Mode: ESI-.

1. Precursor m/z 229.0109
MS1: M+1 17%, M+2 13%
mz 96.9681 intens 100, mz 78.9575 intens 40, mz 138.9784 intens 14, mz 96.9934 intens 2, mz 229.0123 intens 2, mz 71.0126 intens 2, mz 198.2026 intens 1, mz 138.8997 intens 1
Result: Tentative composition C5H10O8P-. This ion alone may not settle the call. Some main peaks are unassigned, so the spectrum may be mixed. RT = 529 s CE 35.

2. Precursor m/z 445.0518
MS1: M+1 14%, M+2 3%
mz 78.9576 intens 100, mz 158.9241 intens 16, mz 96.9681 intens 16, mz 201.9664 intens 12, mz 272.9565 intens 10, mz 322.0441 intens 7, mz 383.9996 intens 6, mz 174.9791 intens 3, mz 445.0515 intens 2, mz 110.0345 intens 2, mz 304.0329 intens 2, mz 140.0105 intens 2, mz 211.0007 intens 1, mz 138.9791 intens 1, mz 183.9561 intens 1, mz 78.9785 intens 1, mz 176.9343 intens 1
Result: [M-H]- of C11H20N4O11P2, probably Cdp-ethanolamine, NCCOP(=O)(O)OP(=O)(O)OCC1OC(n2ccc(N)nc2=O)C(O)C1O. RT = 542 s CE 35.

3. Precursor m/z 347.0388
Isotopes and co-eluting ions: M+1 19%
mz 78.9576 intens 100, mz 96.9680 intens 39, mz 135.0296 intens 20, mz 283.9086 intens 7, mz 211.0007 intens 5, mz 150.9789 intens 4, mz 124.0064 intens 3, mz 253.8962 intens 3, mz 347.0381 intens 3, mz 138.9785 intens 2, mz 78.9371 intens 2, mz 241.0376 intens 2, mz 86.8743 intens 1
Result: Tentative composition C10H12N4O8P-. This scan alone may not settle the call. Some main peaks are unassigned, so the spectrum may be mixed. RT = 532 s CE 35.

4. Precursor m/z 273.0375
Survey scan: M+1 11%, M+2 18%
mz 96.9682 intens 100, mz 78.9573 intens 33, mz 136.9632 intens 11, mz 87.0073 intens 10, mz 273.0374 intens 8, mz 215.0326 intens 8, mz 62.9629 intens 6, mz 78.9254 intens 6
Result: Composition C7H14O9P-; not identified further. This scan alone may not settle the call. RT = 519 s CE 35.

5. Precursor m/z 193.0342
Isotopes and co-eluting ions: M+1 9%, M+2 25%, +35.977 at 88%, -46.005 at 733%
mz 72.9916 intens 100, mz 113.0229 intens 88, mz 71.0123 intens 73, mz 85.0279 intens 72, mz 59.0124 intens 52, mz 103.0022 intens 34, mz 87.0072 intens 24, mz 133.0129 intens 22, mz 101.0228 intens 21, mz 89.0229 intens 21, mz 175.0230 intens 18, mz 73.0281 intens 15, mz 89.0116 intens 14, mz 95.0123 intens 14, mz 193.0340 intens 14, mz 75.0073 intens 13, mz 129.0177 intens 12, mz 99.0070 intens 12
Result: Tentative composition C6H9O7-. This scan alone may not settle the call. Some main peaks are unassigned, so the spectrum may be mixed. RT = 529 s CE 35.

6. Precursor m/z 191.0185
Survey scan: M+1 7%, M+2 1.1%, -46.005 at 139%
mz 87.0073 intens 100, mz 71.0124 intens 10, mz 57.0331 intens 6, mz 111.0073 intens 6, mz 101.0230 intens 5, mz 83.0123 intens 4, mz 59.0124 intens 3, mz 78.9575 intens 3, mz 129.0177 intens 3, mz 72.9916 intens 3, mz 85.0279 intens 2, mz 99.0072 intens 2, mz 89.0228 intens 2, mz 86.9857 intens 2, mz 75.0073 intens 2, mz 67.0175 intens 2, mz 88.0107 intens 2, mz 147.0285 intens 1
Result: Composition C6H7O7-; not identified further. RT = 526 s CE 35.

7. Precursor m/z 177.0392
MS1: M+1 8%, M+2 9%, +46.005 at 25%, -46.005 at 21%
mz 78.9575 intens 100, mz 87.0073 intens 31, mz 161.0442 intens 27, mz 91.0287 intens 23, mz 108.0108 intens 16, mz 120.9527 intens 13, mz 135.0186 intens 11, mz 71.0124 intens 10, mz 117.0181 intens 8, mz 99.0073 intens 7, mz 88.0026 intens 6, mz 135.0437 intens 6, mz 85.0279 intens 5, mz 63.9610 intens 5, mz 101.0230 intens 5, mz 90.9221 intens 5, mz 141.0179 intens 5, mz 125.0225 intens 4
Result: Tentative composition C6H9O6-. This ion alone may not settle the call. Some main peaks are unassigned, so the spectrum may be mixed. RT = 532 s CE 35.

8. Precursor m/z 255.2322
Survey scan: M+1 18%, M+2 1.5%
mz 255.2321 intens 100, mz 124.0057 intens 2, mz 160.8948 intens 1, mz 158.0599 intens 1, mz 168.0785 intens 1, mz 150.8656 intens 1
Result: Tentative composition C16H31O2-. RT = 539 s CE 35.

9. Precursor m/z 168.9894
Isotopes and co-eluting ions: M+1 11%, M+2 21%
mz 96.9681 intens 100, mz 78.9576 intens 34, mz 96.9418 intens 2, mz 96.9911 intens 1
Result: [M-H]- of C3H7O6P, probably Dihydroxyacetone phosphate, O=C(CO)COP(=O)(O)O. Some main peaks are unassigned, so the spectrum may be mixed. RT = 516 s CE 35.

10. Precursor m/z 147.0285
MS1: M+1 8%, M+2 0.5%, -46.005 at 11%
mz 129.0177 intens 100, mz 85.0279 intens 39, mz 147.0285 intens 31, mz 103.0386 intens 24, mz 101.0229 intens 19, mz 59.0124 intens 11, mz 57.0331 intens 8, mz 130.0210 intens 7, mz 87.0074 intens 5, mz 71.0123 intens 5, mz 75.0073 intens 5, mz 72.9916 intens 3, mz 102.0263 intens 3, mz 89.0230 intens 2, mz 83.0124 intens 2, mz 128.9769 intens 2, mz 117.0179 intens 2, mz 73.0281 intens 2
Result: Composition C5H7O5-; not identified further. RT = 522 s CE 35.

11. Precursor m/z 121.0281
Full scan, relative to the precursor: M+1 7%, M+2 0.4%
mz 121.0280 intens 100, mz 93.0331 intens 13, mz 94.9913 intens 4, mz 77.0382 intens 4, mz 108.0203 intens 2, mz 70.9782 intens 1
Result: Mass differences fit CO to 93.0331, CO2 to 77.0382. By mass alone: 108.0203 C4H2N3O-. RT = 549 s CE 35.

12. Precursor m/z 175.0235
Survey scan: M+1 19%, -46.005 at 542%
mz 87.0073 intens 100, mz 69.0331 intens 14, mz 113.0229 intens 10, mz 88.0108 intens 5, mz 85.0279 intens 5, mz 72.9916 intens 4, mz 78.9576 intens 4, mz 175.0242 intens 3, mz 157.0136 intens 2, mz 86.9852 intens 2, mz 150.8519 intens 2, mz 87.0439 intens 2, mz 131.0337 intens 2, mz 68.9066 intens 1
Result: Composition C6H7O6-; not identified further. RT = 516 s CE 35.

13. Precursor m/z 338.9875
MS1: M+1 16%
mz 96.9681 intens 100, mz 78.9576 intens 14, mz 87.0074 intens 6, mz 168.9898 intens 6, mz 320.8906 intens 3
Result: Tentative composition C6H13O12P2-. This scan alone may not settle the call. Some main peaks are unassigned, so the spectrum may be mixed. RT = 516 s CE 35.

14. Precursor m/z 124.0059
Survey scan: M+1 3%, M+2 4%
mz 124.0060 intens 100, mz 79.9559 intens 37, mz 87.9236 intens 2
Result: Likely inorganic or metal-containing ion. This scan alone may not settle the call. Confidence 0.78. RT = 542 s CE 35.

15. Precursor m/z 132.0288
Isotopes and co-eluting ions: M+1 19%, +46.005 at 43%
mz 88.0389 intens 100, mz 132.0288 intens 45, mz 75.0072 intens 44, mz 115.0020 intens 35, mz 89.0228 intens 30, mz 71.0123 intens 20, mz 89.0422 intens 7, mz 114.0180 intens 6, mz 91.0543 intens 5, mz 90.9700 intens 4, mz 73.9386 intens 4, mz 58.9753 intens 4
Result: Mass differences fit NH3 to 115.0020, HNCO to 89.0228, CO2 to 88.0389. RT = 519 s CE 35.

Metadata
Source: Mus musculus
Acquired on: Thermo Q Exactive Orbitrap
Time: embryonic day 12
Genotype: Akita diabetic dam
Treatment: 13C-glucose infusion of dam for 3 hours
Health: diabetic pregnancy (hyperglycemic)
Material: fetal heart
Study: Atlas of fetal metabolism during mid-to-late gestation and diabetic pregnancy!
